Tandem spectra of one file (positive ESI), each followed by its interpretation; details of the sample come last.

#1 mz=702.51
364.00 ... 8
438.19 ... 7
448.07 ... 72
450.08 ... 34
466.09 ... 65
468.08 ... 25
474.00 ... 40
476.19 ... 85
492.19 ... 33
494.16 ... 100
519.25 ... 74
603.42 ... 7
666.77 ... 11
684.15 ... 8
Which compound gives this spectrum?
Best ion formula, uncertain: C38H73NO8P+. RT 975 s.

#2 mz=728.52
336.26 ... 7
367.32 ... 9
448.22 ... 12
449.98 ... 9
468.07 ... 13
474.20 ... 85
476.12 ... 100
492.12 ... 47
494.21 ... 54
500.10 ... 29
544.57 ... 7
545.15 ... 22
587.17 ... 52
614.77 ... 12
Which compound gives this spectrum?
Best ion formula, uncertain: C40H75NO8P+. RT 1035 s.

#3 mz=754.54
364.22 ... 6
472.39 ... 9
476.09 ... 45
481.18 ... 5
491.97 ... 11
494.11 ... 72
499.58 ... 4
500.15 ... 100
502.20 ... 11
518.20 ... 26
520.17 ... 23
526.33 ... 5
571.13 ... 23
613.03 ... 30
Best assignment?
Best ion formula, uncertain: C42H77NO8P+. RT 1057 s.

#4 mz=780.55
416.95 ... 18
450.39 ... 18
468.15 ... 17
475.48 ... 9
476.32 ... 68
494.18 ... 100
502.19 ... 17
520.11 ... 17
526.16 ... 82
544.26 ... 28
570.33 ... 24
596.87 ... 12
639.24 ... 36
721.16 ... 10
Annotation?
Best ion formula, uncertain: C44H79NO8P+. RT 1107 s.

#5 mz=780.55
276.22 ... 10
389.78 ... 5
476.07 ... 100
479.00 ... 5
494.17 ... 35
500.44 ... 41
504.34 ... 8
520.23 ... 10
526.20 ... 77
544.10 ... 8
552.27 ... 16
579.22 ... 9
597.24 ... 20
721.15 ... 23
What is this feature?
Best ion formula, uncertain: C44H79NO8P+. RT 1108 s.

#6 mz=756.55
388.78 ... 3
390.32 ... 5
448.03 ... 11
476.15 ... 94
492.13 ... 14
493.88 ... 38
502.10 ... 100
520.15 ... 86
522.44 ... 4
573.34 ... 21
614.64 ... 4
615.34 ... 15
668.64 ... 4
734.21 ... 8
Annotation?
Best ion formula, uncertain: C42H79NO8P+. RT 1115 s.

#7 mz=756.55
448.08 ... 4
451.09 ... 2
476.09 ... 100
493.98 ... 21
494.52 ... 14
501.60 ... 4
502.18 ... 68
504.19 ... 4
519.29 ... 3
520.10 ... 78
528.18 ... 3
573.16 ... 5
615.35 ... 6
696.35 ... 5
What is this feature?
Best ion formula, uncertain: C42H79NO8P+. RT 1119 s.

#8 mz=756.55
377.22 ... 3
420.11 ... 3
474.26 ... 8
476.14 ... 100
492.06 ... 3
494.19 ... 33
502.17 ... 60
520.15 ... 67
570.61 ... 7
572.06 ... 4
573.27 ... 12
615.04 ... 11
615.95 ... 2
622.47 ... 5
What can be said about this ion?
Best ion formula, uncertain: C42H79NO8P+. RT 1127 s.

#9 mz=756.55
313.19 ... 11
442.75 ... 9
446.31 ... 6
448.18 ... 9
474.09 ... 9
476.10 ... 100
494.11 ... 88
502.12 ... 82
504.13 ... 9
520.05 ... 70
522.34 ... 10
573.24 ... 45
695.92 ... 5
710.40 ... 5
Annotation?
Best ion formula, uncertain: C42H79NO8P+. RT 1128 s.

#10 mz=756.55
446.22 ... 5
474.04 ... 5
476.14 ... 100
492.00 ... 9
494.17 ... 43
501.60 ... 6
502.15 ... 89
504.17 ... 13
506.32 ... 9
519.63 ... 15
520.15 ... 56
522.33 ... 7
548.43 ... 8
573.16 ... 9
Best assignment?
Best ion formula, uncertain: C42H79NO8P+. RT 1130 s.

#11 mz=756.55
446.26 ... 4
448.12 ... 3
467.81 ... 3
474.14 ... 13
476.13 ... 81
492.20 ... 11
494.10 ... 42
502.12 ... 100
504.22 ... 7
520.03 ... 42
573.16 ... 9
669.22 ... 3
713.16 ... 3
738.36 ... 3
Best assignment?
Best ion formula, uncertain: C42H79NO8P+. RT 1132 s.

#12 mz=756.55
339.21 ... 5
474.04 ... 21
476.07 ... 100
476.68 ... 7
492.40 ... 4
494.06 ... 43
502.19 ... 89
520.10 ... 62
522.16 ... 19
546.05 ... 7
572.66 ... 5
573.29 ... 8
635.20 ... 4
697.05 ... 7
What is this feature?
Best ion formula, uncertain: C42H79NO8P+. RT 1152 s.

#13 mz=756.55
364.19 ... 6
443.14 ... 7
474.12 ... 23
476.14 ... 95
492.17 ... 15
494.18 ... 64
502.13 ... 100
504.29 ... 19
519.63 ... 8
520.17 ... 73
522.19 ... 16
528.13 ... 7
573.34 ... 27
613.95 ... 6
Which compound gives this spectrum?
Best ion formula, uncertain: C42H79NO8P+. RT 1154 s.

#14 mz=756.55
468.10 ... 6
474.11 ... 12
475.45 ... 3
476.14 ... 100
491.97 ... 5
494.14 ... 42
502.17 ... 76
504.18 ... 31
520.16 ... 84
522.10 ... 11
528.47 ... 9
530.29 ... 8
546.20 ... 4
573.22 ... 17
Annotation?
Best ion formula, uncertain: C42H79NO8P+. RT 1157 s.

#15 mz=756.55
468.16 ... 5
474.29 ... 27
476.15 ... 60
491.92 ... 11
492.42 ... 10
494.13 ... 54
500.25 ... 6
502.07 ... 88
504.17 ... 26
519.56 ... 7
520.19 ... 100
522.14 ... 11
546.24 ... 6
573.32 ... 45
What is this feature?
Best ion formula, uncertain: C42H79NO8P+. RT 1161 s.

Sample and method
Organism or sample type: Homo sapiens
Preparation in this study: Lipid extraction from cultured fibroblasts; lipidomics by LC-MS.
Treatment: human cytomegalovirus infection
Material: fibroblast cells
Study: MetaboLights MTBLS652 - GNPS Infection-Induced Peroxisome Biogenesis Is a Metabolic Strategy for Herpesvirus Replication
Tags: GNPS Metabolomics MetaboLights
